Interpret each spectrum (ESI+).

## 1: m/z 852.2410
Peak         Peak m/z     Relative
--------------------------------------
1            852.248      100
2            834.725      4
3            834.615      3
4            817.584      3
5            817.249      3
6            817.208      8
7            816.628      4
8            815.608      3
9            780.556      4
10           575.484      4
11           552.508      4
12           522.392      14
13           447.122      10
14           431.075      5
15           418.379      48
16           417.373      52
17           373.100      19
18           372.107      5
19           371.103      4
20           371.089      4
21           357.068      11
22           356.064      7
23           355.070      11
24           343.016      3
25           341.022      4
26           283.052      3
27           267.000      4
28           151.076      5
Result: Mass differences fit H2O + NH3 to 817.208. Low-mass fragments fit 151.076 C9H11O2+. No formula scored well. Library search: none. It comes off at 366 s.

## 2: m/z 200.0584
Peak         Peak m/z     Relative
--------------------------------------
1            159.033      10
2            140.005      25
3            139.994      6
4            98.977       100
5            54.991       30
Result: Likely calcium adduct ion: CaC7H14NO3+. Confidence 0.58. It comes off at 305 s.

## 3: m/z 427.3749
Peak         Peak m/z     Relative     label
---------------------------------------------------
1            345.275      16
2            203.122      12
3            201.118      6
4            185.121      18
5            177.088      12
6            175.117      17
7            165.090      100          C10H13O2+
8            81.070       12           C6H9+
Result: Ion formula probably C26H51O4+. Confidence 0.62. It comes off at 333 s.
Chance of each structure for C26H50O4 [M+H]+: Dioctyl sebacate, CCCCCCCCOC(=O)CCCCCCCCC(=O)OCCCCCCCC: 0.30 | none of these: 0.70

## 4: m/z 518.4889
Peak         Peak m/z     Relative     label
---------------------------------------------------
1            518.494      100          precursor
2            501.395      5
3            500.489      3
4            488.474      2
5            428.363      10
6            428.344      3
7            285.233      2
8            280.262      12           C18H34NO+
9            262.253      59           C18H32N+
10           250.254      9            C17H32N+
Result: Tentatively the lipid Cer 34:2;O2 (C34H65NO3, [M+H-H2O]+). Confidence 0.56. It comes off at 374 s.

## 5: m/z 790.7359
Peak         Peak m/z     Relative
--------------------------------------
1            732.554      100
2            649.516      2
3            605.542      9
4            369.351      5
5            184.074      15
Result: Ion formula probably C54H96NO2+. Some main peaks are unassigned, so the spectrum may be mixed. It comes off at 355 s.

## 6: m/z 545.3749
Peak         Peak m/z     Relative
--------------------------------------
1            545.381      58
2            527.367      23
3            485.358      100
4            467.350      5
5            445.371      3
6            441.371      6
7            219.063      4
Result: Mass differences fit H2O to 527.367, C2H4O2 to 485.358. Tentative formulas, best first: C28H53N2O8+ 0.66. The first would be C28H52N2O8 as [M+H]+. Assuming C28H53N2O8+: peaks explained: 527.367 C28H51N2O7+, 485.358 C26H49N2O6+, 467.350 C26H47N2O5+, 441.371 C25H49N2O4+. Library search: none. It comes off at 286 s.

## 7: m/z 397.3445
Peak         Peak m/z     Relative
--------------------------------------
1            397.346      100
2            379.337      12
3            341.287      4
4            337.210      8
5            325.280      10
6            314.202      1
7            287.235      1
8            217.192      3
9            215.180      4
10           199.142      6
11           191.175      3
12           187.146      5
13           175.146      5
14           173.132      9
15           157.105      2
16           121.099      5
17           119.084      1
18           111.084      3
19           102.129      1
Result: The ion is C28H45O+. It comes off at 371 s.

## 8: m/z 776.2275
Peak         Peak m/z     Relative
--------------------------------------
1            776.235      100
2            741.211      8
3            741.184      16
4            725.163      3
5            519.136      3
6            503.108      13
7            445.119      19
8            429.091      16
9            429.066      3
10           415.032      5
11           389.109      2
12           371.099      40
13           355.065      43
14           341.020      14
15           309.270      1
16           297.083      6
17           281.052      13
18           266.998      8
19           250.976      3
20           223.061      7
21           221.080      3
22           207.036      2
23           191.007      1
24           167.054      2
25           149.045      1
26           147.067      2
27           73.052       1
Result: Likely siloxane background ion. Confidence 0.95. It comes off at 327 s.

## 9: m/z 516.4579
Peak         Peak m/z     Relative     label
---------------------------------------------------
1            516.464      23           precursor
2            499.445      3
3            499.351      20
4            481.426      100          C30H57O4+ (loss of H2O + NH3)
5            313.294      7
6            313.270      19
7            299.259      20           C18H35O3+
8            285.239      15
9            257.213      11           C15H29O3+
10           243.195      24           C14H27O3+
11           229.218      3
12           197.198      2
Result: Ion formula probably C30H62NO5+. It comes off at 379 s.

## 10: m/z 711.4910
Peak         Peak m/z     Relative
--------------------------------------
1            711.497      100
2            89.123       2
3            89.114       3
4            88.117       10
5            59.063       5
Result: Ion formula probably C40H72O8P+. Another ion of the same compound would help confirm this. It comes off at 301 s.

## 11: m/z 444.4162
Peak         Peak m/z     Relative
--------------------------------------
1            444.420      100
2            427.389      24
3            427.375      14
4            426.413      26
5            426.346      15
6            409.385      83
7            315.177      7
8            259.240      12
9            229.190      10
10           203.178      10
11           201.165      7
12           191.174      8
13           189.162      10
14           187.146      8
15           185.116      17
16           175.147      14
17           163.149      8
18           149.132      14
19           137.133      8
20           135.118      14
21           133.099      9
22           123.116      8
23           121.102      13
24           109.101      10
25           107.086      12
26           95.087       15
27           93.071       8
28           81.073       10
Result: Tentative formulas, best first: C30H54NO+ 0.79. Assuming C30H54NO+: assigned ions: 426.413 C30H52N+, 409.385 C30H49+, 201.165 C15H21+, 175.147 C13H19+, 163.149 C12H19+, 149.132 C11H17+, 137.133 C10H17+, 123.116 C9H15+, 121.102 C9H13+, 109.101 C8H13+, 107.086 C8H11+, 93.071 C7H9+. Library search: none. It comes off at 359 s.

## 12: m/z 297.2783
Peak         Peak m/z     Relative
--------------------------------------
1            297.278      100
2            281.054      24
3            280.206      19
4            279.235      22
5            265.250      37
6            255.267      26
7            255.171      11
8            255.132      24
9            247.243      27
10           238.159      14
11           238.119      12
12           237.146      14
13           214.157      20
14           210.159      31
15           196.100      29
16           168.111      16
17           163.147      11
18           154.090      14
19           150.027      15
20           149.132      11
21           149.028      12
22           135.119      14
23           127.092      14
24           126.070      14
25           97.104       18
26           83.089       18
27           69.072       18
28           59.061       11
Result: Low-mass fragments fit 59.061 C2H7N2+. No formula scored well. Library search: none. It comes off at 288 s.

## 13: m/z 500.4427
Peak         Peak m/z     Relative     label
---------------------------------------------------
1            500.441      35           precursor
2            483.451      15
3            483.417      100          C33H55O2+ (loss of NH3)
4            482.421      8
5            427.369      5
6            413.344      9            C28H45O2+ (loss of C5H13N)
7            371.298      7
8            357.278      7            C24H37O2+
9            345.291      11
10           331.257      6
11           235.169      15           C15H23O2+
12           227.128      4
13           213.164      3
14           209.155      5
15           195.146      3
16           195.137      5            C12H19O2+
17           175.107      3
18           149.134      4
19           137.131      4
20           135.110      3
21           123.122      4
22           109.098      2
23           95.083       6
Result: Ion formula probably C33H58NO2+. Confidence 0.80. It comes off at 382 s.

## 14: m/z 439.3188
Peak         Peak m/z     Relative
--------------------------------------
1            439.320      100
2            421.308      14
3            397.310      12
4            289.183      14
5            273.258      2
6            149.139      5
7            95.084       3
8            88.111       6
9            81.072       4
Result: Ion formula probably C29H43O3+. The call may need more than this one scan. It comes off at 306 s.

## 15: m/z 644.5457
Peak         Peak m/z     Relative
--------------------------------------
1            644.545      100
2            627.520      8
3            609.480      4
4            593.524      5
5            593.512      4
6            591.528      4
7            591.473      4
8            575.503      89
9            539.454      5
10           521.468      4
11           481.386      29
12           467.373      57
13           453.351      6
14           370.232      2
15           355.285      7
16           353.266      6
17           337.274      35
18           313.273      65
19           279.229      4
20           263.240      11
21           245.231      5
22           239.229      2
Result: Ion formula probably C37H74NO7+. It comes off at 354 s.

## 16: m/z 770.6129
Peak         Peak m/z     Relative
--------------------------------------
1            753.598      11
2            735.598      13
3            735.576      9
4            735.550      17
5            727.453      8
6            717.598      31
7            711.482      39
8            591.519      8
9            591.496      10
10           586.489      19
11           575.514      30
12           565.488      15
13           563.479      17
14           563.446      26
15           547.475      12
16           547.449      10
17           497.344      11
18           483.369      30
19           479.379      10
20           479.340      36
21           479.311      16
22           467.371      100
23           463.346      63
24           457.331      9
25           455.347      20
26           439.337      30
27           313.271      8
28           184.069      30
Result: Ion formula probably C43H85N3O6P+. It comes off at 372 s.

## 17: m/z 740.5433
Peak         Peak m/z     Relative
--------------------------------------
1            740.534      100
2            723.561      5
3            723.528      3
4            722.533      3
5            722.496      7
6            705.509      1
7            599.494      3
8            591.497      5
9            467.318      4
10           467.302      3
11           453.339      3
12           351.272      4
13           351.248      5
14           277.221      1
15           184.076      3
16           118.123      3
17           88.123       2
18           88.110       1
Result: Mass differences fit H2O + NH3 to 705.509. Low-mass fragments fit 118.123 C6H16NO+. No formula scored well. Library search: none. It comes off at 302 s.

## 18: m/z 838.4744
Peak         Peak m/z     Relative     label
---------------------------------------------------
1            838.482      100          precursor
2            821.601      4
3            820.642      3
4            803.631      5
5            803.576      11
6            803.526      4
7            787.581      3
8            785.513      2            C48H69N2O7+ (loss of KN)
9            778.422      3            C45H61KN3O6+ (loss of C3H8O)
10           511.414      1
11           507.369      1
12           491.376      5
13           431.365      5
14           431.344      15           C30H43N2+
15           385.262      1
16           339.288      5
17           277.209      1
18           217.107      2            C10H17O5+
19           167.069      1
Result: Ion formula probably C48H69KN3O7+. Another ion of the same compound would help confirm this. Confidence 0.65. It comes off at 315 s.

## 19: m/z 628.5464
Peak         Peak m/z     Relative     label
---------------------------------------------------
1            611.522      17           C37H71O6+ (loss of NH3)
2            611.352      3
3            593.510      62
4            575.502      100          C37H67O4+ (loss of 2 H2O + NH3)
5            354.268      3
6            342.308      10
7            341.307      16           C21H41O3+
8            339.289      57           C21H39O3+
9            337.284      5
10           337.269      6
11           313.274      24           C19H37O3+
12           311.258      36           C19H35O3+
13           263.231      3
14           149.136      2
Result: Ion formula probably C37H74NO6+. It comes off at 352 s.

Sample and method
Source: Homo sapiens
Material: white adipose tissue
Method: positive ion mode
Treatment: vehicle control (untreated)
Dataset: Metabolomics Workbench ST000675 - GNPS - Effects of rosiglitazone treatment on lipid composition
